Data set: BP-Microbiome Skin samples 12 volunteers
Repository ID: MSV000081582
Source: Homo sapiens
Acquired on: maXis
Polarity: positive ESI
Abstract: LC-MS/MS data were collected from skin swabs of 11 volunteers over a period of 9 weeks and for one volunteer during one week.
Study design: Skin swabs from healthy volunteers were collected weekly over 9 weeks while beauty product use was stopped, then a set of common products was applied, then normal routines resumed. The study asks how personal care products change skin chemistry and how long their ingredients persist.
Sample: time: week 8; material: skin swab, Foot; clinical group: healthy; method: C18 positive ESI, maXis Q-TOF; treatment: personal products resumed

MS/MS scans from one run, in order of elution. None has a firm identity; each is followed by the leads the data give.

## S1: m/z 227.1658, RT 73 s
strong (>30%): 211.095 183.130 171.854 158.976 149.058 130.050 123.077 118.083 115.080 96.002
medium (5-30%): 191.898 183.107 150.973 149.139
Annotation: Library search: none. Formula: undetermined. By mass alone: 149.139 C5H17N4O+.

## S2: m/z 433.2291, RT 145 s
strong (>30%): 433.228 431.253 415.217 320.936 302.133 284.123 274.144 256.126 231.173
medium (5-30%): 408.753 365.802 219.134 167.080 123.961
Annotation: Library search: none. Tentative formulas, best first: C18H33N4O8+ (score 0.11, explains 67%). Mass differences fit H2O to 415.217.

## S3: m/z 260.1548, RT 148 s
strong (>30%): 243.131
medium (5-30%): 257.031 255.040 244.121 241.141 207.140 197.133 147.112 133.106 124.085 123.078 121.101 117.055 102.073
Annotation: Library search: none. Formula: undetermined. By mass alone: 147.112 C6H15N2O2+.

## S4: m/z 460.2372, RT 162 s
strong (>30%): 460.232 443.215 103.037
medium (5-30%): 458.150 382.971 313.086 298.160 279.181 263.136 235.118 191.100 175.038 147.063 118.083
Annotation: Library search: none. Formula: undetermined.

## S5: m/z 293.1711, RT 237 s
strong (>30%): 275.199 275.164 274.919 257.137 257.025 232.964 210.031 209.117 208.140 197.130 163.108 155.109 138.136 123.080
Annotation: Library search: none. Formula: undetermined.

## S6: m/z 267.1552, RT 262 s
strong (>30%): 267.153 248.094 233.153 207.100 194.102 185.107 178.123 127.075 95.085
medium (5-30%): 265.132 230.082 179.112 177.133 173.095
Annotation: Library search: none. Formula: undetermined.

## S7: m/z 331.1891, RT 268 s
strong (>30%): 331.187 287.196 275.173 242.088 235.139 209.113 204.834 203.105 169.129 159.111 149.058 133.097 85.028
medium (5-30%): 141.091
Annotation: Ion formula probably C20H27O4+. A better scan would help confirm this. Much of the strong signal is not assigned to this ion.

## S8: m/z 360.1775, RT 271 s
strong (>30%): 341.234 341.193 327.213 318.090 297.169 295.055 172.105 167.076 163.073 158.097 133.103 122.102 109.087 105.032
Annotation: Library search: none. Formula: undetermined. By mass alone: 158.097 C11H12N+.

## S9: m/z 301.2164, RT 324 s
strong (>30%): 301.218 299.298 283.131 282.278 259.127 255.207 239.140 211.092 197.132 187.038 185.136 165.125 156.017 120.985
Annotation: The ion is C20H29O2+. A better scan would help confirm this. Much of the strong signal is not assigned to this ion.

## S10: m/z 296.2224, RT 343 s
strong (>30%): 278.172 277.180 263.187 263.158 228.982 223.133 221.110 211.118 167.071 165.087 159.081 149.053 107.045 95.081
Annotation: Ion formula probably C17H30NO3+. Much of the strong signal is not assigned to this ion.

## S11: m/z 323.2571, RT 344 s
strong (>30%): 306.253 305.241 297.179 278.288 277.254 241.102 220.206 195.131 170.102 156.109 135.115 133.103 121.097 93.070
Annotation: Ion formula probably C20H35O3+. Much of the strong signal is not assigned to this ion.

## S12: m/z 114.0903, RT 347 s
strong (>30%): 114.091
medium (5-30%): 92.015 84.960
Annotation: The ion is C6H12NO+. A better scan would help confirm this.

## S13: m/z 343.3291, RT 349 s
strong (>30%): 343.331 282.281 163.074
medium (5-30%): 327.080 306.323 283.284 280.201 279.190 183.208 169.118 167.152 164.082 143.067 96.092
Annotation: Ion formula probably C20H43N2O2+. A better scan would help confirm this.

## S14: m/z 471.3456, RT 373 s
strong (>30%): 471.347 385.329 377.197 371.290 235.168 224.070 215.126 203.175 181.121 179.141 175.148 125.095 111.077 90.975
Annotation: Ion formula probably C30H47O4+. Much of the strong signal is not assigned to this ion.

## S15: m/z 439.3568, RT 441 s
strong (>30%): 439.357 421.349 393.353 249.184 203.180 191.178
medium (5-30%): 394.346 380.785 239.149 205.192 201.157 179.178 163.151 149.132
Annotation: The ion is C30H47O2+.

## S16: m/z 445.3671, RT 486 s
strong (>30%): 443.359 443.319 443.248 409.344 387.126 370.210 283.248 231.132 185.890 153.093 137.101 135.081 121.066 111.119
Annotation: Ion formula probably C29H49O3+. Much of the strong signal is not assigned to this ion.

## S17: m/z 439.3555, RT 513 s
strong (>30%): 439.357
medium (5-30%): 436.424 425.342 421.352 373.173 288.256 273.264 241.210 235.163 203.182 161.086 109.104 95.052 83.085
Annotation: Ion formula probably C30H47O2+. This spectrum alone may not be enough to confirm it. Much of the strong signal is not assigned to this ion.

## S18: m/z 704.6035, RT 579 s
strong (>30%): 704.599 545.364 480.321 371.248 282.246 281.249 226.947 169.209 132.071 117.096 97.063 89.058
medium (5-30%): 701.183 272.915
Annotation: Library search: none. Formula: undetermined. By mass alone: 89.058 C4H9O2+. Often a marker: 89.058 (polyethylene glycol unit); isomers are possible.
